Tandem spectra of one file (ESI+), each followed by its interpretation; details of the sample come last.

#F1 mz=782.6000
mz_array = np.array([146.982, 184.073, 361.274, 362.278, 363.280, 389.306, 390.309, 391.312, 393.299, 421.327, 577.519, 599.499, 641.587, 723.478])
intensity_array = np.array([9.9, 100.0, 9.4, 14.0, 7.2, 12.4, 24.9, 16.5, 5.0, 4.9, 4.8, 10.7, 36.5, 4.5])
annotation = ["", "C5H15NO4P+", "C23H37O3+", "", "", "C25H41O3+", "", "", "C24H41O4+", "", "C37H69O4+", "", "C43H77O3+ (C2H8NO4P lost)", ""]
Interpretation: Ion formula probably C45H85NO7P+. Class: Glycerophospholipids. tR 3631 s.

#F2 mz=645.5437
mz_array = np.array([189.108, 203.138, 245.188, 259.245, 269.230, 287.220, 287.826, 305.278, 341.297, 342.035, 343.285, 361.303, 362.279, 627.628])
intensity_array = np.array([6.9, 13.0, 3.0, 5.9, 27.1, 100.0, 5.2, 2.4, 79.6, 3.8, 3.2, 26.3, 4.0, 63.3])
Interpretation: Composition C41H73O5+; not identified further. A better scan would help confirm this. tR 3631 s.

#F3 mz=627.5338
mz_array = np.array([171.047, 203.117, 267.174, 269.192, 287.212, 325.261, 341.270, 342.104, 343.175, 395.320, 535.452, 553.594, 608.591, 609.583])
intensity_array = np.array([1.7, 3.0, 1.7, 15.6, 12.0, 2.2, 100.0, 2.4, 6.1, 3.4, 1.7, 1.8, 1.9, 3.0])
annotation = ["", "", "", "", "", "", "C20H37O4+", "", "", "", "", "", "", ""]
Interpretation: Ion formula probably C41H71O4+. tR 3637 s.

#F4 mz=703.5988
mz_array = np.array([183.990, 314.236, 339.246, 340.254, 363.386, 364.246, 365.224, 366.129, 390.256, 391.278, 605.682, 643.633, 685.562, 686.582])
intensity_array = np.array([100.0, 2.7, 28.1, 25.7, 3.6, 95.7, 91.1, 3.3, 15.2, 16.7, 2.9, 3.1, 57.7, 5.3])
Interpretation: Ion formula probably C43H79N2O5+. Another ion of the same compound would help confirm this. tR 3639 s.

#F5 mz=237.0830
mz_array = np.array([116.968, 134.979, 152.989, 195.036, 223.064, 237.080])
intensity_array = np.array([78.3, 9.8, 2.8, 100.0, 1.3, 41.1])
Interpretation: Reads as calcium adduct ion (CaC8H21O3S+). tR 3640 s.

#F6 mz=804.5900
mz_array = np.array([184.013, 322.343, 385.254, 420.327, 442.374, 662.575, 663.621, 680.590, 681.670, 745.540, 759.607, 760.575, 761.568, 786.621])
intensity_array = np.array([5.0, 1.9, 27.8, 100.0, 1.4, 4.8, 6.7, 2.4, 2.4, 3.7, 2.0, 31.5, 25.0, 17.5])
annotation = ["", "", "C28H33O+", "C29H42NO+", "", "", "", "", "", "", "", "C46H81O6P+•", "", ""]
Interpretation: Composition C47H83NO7P+; not identified further. A better scan would help confirm this. tR 3641 s.

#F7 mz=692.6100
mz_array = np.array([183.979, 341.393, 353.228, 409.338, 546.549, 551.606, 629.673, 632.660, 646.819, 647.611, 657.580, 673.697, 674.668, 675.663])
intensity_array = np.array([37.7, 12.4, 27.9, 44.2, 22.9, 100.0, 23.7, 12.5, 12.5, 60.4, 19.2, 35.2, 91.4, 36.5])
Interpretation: Reads as inorganic or metal-containing ion. tR 3643 s.

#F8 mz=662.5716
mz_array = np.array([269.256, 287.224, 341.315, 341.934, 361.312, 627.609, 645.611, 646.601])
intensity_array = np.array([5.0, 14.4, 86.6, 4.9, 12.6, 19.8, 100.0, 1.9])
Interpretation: Composition C41H76NO5+; not identified further. A better scan would help confirm this. Some main peaks are unassigned, so the spectrum may be mixed. tR 3645 s.

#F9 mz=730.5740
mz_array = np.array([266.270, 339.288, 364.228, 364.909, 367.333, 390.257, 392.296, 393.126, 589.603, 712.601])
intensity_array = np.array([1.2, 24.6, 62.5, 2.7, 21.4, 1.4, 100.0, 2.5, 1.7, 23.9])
annotation = ["", "C21H39O3+", "", "", "", "", "C27H38NO+", "", "", ""]
Interpretation: Ion formula probably C41H81NO7P+. Class: Glycerophospholipids. tR 3645 s.

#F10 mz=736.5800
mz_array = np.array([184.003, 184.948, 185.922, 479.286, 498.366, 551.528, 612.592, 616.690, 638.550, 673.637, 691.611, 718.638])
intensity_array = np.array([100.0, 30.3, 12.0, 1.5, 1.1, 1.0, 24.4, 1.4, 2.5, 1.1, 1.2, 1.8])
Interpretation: Ion formula probably C40H83NO8P+. A better scan would help confirm this. tR 3648 s.

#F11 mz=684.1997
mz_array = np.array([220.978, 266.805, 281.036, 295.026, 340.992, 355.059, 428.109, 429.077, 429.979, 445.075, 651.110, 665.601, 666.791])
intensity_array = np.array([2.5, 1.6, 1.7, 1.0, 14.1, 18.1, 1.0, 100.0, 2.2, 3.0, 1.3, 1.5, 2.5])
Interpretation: Reads as siloxane background ion. A better scan would help confirm this. tR 3655 s.

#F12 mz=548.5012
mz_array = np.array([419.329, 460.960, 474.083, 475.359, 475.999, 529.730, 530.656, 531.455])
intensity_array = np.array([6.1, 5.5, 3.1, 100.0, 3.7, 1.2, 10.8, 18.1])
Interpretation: Ion formula probably C35H66NO3+. A better scan would help confirm this. Some main peaks are unassigned, so the spectrum may be mixed. tR 3659 s.

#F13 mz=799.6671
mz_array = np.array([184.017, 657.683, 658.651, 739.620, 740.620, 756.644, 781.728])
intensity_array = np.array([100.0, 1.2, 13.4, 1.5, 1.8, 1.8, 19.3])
annotation = ["C7H7NO3P+", "", "C44H84NO2+ (C2H8NO4P lost)", "", "", "", ""]
Interpretation: Probably PE-Cer 44:2;O2, C46H91N2O6P, as [M+H]+. tR 3664 s.

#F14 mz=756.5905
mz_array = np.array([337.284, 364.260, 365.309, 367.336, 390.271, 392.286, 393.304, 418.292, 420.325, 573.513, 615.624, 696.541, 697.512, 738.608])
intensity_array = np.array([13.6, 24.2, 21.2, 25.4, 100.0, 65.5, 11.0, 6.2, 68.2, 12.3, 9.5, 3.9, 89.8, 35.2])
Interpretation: Ion formula probably C43H83NO7P+. tR 3673 s.

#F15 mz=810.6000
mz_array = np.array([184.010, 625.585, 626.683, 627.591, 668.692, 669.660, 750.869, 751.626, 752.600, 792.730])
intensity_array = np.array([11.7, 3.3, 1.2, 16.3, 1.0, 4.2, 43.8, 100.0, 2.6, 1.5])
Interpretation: Composition C46H85NO8P+; not identified further. tR 3678 s.

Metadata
Organism: Mus musculus
Acquired on: LTQ Orbitrap Velos
Time: 7 days
Material: lung
Method: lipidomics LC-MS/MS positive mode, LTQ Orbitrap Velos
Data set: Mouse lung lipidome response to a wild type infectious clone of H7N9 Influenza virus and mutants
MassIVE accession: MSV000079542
